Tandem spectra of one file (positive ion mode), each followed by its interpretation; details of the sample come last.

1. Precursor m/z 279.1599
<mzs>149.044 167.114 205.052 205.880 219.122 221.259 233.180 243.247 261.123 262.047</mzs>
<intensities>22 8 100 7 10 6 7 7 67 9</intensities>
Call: The ion is C16H23O4+. A better scan would help confirm this. Some main peaks are unassigned, so the spectrum may be mixed. Retention time: 0.5 min.

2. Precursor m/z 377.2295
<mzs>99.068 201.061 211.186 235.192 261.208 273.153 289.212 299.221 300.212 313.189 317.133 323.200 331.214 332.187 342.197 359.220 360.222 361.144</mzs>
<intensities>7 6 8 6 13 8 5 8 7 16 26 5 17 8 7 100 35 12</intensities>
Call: Ion formula probably C20H34NaO5+. Retention time: 0.5 min.

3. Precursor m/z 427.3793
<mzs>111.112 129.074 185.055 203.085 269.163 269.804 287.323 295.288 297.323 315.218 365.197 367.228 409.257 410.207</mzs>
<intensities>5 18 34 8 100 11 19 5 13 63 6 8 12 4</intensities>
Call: Ion formula probably C26H51O4+. A better scan would help confirm this. Some main peaks are unassigned, so the spectrum may be mixed. Retention time: 0.5 min.

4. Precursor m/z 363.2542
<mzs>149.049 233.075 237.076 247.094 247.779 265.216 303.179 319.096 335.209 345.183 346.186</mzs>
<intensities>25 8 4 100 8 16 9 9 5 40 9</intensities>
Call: The ion is C22H35O4+. A better scan would help confirm this. Some main peaks are unassigned, so the spectrum may be mixed. Retention time: 0.6 min.

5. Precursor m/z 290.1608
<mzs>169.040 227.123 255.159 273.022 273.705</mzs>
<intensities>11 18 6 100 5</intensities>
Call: The ion is C13H24NO6+. A better scan would help confirm this. Some main peaks are unassigned, so the spectrum may be mixed. Retention time: 0.7 min.

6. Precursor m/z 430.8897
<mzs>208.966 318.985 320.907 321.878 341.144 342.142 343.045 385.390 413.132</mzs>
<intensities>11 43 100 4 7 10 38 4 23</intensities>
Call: Reads as inorganic or metal-containing ion. A better scan would help confirm this. Estimated probability 0.78. Retention time: 0.8 min.

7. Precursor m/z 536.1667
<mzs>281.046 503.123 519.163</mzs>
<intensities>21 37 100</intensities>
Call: Reads as siloxane background ion. A better scan would help confirm this. Estimated probability 0.93. Retention time: 1.2 min.

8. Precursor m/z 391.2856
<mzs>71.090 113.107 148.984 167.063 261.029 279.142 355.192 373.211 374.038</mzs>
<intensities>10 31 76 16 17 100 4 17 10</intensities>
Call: Ion formula probably C24H39O4+. A better scan would help confirm this. Some main peaks are unassigned, so the spectrum may be mixed. Retention time: 1.2 min.

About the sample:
Source: Homo sapiens
Acquired on: LTQ Orbitrap Velos
Study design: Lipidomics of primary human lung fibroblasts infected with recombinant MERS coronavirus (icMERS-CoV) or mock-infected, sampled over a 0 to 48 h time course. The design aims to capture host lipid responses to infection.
Sample: time: 0 h; method: lipidomics LC-MS/MS, HSST3 column, positive mode; treatment: icMERS-CoV infection; material: primary lung fibroblasts
Dataset: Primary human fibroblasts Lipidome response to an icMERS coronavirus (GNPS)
